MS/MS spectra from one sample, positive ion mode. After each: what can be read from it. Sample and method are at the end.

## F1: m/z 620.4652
[95.0858,14] "C7H11+";[121.1024,6] "C9H13+";[183.1752,12] "C12H23O+";[217.1960,4] "C16H25+";[257.2131,100];[258.2184,12];[259.2212,7];[266.2874,8];[271.2288,7];[279.2733,7];[284.2968,5] "C18H38NO+";[339.1687,8];[364.2639,34] "C18H39NO4P+";[380.2281,12];[479.4461,32] "C31H59O3+ (loss of C2H8NO4P)";[480.4473,11];[481.4580,5];[601.4808,6];[617.3936,5];[617.4829,17];[618.5097,8];[620.4675,43] "C33H67NO7P+ precursor"
Result: A weak lead: PE O-28:1, C33H66NO7P, [M+H]+. Retention time: 12.3 min.

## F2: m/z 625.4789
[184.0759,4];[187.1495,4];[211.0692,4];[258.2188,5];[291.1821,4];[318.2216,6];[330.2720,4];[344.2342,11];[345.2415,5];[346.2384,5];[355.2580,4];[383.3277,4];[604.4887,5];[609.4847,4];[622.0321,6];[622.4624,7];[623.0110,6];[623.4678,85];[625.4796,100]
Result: Tentative composition C38H66NaO5+. This ion alone may not settle the call. Retention time: 12.3 min.

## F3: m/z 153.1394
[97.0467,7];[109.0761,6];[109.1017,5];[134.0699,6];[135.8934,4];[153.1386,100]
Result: Tentative composition C9H17N2+. Retention time: 11.9 min.

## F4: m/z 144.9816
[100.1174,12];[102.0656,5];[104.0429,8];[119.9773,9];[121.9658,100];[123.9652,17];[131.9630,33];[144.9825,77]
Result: Reads as inorganic or metal-containing ion. Retention time: 12.2 min.

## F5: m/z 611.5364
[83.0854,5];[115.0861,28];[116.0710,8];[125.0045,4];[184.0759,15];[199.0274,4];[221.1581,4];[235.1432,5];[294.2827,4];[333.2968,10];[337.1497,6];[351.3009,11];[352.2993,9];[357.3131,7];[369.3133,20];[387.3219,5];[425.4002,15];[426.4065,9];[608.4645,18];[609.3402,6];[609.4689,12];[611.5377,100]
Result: Fragments with one fitting formula: 116.0710 C5H10NO2+, 115.0861 C5H11N2O+, 83.0854 C6H11+. Retention time: 11.9 min.

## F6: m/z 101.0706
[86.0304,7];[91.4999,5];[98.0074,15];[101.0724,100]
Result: Tentative composition C4H9N2O+. A better scan would help confirm this. Retention time: 11.9 min.

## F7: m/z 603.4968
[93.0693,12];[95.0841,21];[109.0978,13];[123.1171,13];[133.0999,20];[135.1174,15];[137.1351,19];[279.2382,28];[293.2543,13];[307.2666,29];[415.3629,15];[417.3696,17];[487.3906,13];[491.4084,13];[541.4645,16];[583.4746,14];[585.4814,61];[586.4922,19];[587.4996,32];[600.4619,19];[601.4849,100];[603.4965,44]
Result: The ion is C38H67O5+. A better scan would help confirm this. Retention time: 12.2 min.

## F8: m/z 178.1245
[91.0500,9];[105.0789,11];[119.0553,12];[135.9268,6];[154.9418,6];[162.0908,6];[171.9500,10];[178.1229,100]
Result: Tentative composition C11H16NO+. A better scan would help confirm this. Retention time: 11.9 min.

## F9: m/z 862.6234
[252.2666,12];[264.2704,100] "C18H34N+";[265.2737,21];[282.2794,15] "C18H36NO+";[502.5056,15];[503.5111,6];[520.5134,37];[521.5081,19];[538.5211,18] "C34H68NO3+";[539.5244,6];[844.6136,28] "C46H86NO12+ (loss of H2O)";[845.6218,10] "C46H87NO12+•";[846.6104,4]
Result: A weak lead: Hex2Cer 34:1;O2, C46H87NO13, [M+H]+. Retention time: 12.1 min.

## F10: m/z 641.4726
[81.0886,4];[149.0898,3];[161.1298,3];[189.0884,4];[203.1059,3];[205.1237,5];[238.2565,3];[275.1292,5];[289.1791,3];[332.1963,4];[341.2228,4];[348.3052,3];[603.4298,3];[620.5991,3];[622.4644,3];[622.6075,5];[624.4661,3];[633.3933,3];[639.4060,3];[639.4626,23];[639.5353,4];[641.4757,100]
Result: Tentative formulas, best first: C35H65N2O8+ (46% of fragment height). Retention time: 12.0 min.

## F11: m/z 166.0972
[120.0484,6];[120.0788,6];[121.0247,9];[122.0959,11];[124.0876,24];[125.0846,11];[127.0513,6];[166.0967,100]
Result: Tentative composition C8H12N3O+. A better scan would help confirm this. Retention time: 12.3 min.

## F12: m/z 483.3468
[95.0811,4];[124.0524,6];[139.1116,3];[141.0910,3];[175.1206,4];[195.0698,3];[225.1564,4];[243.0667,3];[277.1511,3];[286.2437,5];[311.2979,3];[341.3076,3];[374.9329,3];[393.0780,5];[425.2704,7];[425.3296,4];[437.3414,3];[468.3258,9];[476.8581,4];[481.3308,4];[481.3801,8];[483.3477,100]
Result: Tentative composition C31H47O4+. A better scan would help confirm this. Retention time: 12.2 min.

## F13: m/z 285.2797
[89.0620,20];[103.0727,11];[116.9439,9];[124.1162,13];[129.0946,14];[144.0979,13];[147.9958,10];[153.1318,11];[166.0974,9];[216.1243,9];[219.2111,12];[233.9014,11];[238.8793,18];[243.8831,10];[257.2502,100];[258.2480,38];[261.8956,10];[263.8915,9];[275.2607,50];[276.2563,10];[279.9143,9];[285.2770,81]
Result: The ion is C18H37O2+. Much of the strong signal is not assigned to this ion. Retention time: 12.2 min.

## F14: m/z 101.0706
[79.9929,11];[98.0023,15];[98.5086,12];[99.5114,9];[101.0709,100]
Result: The ion is C4H9N2O+. A better scan would help confirm this. Retention time: 11.8 min.

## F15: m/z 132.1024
[86.0957,100] "C5H12N+ (loss of CH2O2)";[88.0043,4];[97.0092,5];[111.0262,6];[132.1015,93] "C6H14NO2+ precursor"
Result: [M+H]+ of C6H13NO2; a weak lead is Leucine, CC(C)CC(N)C(=O)O or something close to it. Class: Carboxylic acids and derivatives. A better scan would help confirm this. Retention time: 12.3 min.
Structure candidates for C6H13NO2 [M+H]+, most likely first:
60% Leucine, CC(C)CC(N)C(=O)O
5% Isoleucine, CCC(C)C(N)C(=O)O
35% not listed

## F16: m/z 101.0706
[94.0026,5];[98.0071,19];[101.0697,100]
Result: Tentative composition C4H9N2O+. A better scan would help confirm this. Retention time: 11.8 min.

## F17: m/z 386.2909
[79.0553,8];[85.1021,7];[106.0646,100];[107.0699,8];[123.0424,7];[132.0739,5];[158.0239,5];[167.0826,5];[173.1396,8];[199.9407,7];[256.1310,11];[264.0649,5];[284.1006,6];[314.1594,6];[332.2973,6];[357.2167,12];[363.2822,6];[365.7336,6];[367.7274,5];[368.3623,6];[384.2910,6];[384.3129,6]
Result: Fragments with one fitting formula: 85.1021 C6H13+, 79.0553 C6H7+. Retention time: 12.3 min.

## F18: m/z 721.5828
[184.0739,100] "C5H15NO4P+";[685.4277,16];[686.4373,5];[718.5345,7];[719.5516,7];[721.5844,39] "C39H82N2O7P+ precursor"
Result: Likely formula C39H81N2O7P ([M+H]+, ion C39H82N2O7P+). A better scan would help confirm this. Retention time: 12.0 min.

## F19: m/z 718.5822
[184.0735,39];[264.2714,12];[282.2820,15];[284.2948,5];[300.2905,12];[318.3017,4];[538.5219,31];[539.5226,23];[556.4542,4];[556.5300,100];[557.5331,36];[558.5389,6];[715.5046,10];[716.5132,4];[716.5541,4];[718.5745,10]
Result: Neutral losses: C6H10O5 to 556.5300. Tentative formulas, best first: C40H81NO7P+ (74% of fragment height). Retention time: 12.1 min.

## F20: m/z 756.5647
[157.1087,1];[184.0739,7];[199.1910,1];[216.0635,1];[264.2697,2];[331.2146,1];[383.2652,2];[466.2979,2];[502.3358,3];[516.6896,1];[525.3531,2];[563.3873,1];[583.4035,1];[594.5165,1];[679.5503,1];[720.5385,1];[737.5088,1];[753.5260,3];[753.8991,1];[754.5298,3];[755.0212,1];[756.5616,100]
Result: Tentative composition C41H79N3O7P+. A better scan would help confirm this. Retention time: 11.8 min.

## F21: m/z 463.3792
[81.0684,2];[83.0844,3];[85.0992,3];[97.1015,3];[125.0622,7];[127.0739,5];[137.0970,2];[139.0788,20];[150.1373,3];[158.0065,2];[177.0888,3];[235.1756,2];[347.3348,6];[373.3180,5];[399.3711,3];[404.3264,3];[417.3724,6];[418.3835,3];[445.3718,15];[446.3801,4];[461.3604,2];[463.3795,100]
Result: Tentative composition C29H51O4+. A better scan would help confirm this. Retention time: 11.9 min.

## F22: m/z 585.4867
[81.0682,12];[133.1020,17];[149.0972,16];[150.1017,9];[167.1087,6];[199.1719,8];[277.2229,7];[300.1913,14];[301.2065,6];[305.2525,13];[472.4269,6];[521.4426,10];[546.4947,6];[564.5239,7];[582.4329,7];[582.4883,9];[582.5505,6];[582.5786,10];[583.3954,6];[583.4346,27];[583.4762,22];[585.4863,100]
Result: The ion is C38H65O4+. A better scan would help confirm this. Retention time: 12.2 min.

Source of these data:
Source: Mus musculus
Mass spectrometer: maXis
Preparation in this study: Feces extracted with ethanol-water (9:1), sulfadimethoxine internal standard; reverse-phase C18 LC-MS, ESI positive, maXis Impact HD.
Antibiotics: none
Genotype: Iga knockout
Treatment: high-fat diet
Material: feces
Strain: C57Bl/6
Time: 11 months
Extract: ethanol-water (9:1)
Health: obese no IgA
Method: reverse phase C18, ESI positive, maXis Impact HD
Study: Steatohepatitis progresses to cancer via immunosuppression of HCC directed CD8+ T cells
